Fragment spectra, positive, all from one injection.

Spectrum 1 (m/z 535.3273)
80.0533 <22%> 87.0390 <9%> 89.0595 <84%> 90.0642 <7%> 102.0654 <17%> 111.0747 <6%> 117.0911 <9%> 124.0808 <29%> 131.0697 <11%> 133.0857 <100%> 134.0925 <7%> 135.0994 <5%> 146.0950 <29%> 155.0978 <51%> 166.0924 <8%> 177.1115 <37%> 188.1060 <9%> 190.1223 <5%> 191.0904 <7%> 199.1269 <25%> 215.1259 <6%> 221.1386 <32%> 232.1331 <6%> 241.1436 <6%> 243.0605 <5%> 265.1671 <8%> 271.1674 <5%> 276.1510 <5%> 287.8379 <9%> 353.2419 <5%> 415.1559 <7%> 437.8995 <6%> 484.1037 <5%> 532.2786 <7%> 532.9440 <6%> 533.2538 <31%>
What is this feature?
Ion formula probably C30H47O8+. A better scan would help confirm this. RT = 3.9 min

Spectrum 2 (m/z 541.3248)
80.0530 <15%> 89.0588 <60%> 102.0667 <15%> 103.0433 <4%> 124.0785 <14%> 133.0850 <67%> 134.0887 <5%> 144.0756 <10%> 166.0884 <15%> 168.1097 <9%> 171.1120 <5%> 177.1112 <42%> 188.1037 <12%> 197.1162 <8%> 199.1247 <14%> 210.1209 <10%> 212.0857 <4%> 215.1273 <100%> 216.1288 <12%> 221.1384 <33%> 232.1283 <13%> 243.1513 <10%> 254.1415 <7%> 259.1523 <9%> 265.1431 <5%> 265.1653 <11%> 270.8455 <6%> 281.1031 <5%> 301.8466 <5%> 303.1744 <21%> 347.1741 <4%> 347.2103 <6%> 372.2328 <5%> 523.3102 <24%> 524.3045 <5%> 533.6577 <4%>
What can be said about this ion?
Ion formula probably C25H49O12+. A better scan would help confirm this. RT = 3.9 min.
Possible structures for C25H48O12 [M+H]+ (probability): O=C(O)CCCCCCCC(=O)OCCOCCOCCOCCOCCOCCOCCOCCO (in silico) 10%; something else 90%

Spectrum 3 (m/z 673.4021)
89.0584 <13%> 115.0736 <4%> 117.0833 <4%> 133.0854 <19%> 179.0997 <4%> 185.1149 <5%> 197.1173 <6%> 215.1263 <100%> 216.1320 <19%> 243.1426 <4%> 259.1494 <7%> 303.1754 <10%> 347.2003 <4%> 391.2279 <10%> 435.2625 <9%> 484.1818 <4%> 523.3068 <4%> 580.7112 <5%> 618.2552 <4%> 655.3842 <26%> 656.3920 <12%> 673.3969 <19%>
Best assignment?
Ion formula probably C31H61O15+. A better scan would help confirm this. RT = 4.0 min

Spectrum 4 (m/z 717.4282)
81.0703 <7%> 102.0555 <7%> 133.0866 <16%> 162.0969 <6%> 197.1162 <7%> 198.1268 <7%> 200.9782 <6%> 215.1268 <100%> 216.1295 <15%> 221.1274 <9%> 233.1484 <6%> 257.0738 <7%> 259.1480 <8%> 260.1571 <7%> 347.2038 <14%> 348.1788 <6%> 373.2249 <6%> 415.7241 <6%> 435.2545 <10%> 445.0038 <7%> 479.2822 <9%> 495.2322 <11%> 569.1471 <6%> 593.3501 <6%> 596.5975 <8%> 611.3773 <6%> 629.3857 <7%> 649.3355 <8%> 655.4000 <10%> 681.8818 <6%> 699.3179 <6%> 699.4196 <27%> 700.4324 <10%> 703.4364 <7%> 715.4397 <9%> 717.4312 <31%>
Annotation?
C33H65O16+; most likely C33H64O16 as [M+H]+. No structure assigned. A better scan would help confirm this. RT = 4.1 min.
Possible structures for C33H64O16 [M+H]+ (probability): O=C(O)CCCCCCCC(=O)OCCOCCOCCOCCOCCOCCOCCOCCOCCOCCOCCOCCO (in silico) 19%; something else 81%

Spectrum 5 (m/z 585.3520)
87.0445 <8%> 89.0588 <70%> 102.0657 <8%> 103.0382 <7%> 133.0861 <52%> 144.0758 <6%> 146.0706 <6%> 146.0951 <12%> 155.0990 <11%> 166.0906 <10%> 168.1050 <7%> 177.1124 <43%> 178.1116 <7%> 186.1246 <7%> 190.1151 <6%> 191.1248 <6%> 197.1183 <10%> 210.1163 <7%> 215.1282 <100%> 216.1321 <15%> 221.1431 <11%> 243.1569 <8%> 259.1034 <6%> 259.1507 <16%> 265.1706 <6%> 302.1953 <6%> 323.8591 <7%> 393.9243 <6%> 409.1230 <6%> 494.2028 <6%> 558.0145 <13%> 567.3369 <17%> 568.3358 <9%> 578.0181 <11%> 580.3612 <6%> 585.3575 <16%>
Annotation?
Ion formula probably C27H53O13+. A better scan would help confirm this. RT = 4.0 min.
Possible structures for C27H52O13 [M+H]+ (probability): C#CCOCCOCCOCCOCCOCCOCCOCCOCCOCCOCCOCCOCCO 30%; something else 70%

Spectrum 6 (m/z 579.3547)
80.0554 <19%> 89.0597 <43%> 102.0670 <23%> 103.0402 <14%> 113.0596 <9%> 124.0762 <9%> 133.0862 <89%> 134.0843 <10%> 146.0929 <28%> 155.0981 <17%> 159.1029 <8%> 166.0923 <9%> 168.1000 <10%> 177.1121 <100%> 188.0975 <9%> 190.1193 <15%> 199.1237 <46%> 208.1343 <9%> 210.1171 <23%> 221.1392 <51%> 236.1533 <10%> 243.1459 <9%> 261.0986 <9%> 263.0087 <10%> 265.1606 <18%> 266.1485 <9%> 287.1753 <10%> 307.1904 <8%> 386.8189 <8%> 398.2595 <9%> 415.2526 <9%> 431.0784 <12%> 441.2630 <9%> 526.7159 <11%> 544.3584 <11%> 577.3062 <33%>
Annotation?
Ion formula probably C32H51O9+. A better scan would help confirm this. RT = 4.0 min

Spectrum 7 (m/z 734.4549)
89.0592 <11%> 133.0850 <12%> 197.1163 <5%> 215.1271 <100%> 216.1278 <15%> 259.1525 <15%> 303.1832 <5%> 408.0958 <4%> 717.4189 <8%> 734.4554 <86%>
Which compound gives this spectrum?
Fragment formulas: 259.1525 C13H23O5+, 215.1271 C11H19O4+, 133.0850 C6H13O3+. C33H68NO16+; most likely C33H64O16 as [M+NH4]+. No structure assigned. RT = 4.1 min.
Possible structures for C33H64O16 [M+NH4]+ (probability): O=C(O)CCCCCCCC(=O)OCCOCCOCCOCCOCCOCCOCCOCCOCCOCCOCCOCCO (in silico) 19%; something else 81%

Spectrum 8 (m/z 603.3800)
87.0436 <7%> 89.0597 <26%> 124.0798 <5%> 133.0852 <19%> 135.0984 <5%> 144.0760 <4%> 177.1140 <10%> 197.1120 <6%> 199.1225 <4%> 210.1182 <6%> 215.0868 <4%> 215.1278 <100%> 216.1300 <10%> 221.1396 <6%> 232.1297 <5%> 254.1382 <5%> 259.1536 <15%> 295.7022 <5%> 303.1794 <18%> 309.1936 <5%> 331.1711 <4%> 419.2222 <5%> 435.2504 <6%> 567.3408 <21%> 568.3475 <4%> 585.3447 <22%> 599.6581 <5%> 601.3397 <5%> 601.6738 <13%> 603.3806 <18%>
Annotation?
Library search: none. Formula: undetermined. Fragments with one fitting formula: 89.0597 C4H9O2+, 87.0436 C4H7O2+. RT = 4.0 min

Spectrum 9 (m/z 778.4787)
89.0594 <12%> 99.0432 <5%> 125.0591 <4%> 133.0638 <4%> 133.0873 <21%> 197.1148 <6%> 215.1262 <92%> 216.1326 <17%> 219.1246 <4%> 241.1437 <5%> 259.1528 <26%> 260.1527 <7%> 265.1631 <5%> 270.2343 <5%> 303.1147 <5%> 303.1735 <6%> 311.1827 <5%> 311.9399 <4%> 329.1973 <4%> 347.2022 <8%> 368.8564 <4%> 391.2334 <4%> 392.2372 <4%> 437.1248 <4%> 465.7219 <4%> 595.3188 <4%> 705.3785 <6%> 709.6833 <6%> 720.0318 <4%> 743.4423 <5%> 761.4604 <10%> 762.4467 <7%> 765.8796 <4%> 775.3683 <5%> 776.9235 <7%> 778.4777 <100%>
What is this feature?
Ion formula probably C35H72NO17+. RT = 4.1 min.
Possible structures for C35H68O17 [M+NH4]+ (probability): C#CCOCCOCCOCCOCCOCCOCCOCCOCCOCCOCCOCCOCCOCCOCCOCCOCCO 21%; something else 79%

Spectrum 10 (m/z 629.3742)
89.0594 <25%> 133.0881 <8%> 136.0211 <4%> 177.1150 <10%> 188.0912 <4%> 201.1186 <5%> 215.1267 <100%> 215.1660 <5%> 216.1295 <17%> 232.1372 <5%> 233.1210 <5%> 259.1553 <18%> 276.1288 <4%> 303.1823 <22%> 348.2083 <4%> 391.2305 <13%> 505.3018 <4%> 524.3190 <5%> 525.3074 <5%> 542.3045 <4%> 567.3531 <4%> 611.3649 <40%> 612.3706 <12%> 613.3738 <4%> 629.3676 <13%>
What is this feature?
Ion formula probably C29H57O14+. A better scan would help confirm this. RT = 4.0 min.
Possible structures for C29H56O14 [M+H]+ (probability): C#CCOCCOCCOCCOCCOCCOCCOCCOCCOCCOCCOCCOCCOCCO 24%; something else 76%

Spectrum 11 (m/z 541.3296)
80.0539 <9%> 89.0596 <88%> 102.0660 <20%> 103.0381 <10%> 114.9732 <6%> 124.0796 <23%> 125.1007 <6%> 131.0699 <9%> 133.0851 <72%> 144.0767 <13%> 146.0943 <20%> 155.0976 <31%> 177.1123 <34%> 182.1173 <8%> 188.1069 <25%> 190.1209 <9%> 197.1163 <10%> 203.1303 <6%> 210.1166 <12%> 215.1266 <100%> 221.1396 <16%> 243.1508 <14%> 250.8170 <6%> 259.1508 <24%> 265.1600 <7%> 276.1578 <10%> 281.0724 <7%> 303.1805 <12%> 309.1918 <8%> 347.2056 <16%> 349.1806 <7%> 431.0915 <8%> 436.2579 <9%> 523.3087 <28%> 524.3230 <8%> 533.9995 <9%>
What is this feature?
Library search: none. Formula: undetermined. Fragments with one fitting formula: 103.0381 C4H7O3+, 89.0596 C4H9O2+. RT = 3.9 min

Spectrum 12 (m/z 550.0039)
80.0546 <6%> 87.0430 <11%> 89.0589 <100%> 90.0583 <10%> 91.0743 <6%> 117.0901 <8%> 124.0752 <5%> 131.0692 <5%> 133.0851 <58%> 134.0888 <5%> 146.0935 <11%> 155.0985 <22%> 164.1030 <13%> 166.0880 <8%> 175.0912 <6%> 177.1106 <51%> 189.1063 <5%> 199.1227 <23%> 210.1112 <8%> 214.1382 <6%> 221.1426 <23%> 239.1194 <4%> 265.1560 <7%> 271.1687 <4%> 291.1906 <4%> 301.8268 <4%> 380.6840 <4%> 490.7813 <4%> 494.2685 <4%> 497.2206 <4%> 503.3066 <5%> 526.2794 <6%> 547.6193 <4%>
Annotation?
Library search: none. Formula: undetermined. Fragments with one fitting formula: 91.0743 C4H11O2+, 89.0589 C4H9O2+, 87.0430 C4H7O2+. RT = 4.0 min

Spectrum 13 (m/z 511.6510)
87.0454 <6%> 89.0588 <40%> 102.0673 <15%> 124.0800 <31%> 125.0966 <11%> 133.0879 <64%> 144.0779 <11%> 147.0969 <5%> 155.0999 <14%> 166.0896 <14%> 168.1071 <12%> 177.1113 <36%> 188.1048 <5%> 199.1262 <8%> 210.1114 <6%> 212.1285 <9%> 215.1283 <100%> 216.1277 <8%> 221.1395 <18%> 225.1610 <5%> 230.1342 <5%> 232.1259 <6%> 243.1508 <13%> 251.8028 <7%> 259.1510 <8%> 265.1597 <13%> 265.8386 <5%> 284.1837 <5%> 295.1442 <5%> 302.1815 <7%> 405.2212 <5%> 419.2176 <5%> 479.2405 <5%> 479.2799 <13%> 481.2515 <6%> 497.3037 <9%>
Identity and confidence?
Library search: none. Formula: undetermined. Fragments with one fitting formula: 125.0966 C8H13O+, 89.0588 C4H9O2+. RT = 3.9 min

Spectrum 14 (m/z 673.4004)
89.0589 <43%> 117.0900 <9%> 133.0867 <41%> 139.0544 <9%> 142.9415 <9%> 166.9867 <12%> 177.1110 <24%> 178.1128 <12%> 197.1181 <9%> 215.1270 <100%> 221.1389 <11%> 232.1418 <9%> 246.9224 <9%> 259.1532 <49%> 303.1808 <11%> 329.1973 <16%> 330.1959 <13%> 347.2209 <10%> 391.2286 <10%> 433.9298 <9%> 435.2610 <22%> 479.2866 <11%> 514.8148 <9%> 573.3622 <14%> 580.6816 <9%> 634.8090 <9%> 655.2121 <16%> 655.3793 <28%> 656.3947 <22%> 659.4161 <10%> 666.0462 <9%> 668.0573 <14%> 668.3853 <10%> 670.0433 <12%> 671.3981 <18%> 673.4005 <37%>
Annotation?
Main product ions: 259.1532 C13H23O5+, 215.1270 C11H19O4+. Ion formula probably C31H61O15+. RT = 4.1 min.
Possible structures for C31H60O15 [M+H]+ (probability): C#CCOCCOCCOCCOCCOCCOCCOCCOCCOCCOCCOCCOCCOCCOCCO 12%; CC=C(C)C(=O)OCCOCCOCCOCCOCCOCCOCCOCCOCCOCCOCCOCCOCCO 3%; CC(C)=CC(=O)OCCOCCOCCOCCOCCOCCOCCOCCOCCOCCOCCOCCOCCO 3%; something else 82%

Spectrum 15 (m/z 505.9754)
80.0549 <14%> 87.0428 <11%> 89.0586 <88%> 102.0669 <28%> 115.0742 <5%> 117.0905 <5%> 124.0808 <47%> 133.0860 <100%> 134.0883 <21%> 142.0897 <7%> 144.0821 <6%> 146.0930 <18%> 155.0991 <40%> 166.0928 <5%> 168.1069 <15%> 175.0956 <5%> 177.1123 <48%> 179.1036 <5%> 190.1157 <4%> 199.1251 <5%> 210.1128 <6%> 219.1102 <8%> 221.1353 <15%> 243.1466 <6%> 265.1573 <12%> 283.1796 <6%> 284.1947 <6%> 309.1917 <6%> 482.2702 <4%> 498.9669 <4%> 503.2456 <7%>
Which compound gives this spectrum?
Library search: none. Formula: undetermined. Fragments with one fitting formula: 133.0860 C6H13O3+, 89.0586 C4H9O2+. RT = 3.9 min

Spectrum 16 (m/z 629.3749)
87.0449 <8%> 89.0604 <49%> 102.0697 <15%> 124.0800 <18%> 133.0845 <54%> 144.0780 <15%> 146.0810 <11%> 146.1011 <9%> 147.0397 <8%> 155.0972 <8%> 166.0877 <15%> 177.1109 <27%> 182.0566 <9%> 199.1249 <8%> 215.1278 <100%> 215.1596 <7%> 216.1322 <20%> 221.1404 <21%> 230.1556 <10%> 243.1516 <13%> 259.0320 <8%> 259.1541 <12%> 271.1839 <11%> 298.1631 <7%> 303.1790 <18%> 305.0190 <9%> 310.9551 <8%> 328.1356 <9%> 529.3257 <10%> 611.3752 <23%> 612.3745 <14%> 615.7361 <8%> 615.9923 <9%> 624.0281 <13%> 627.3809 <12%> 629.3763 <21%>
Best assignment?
Ion formula probably C29H57O14+. A better scan would help confirm this. RT = 4.0 min

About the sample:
Sample origin: Homo sapiens
Acquired on: maXis impact HD
Study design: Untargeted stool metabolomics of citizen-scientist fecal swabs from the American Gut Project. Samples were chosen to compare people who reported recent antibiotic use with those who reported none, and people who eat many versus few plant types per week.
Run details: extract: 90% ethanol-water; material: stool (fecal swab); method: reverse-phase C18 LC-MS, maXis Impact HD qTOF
Data set: American Gut Phase 1 - Metabolomics
Tags: human, stool, fecal, metabolome
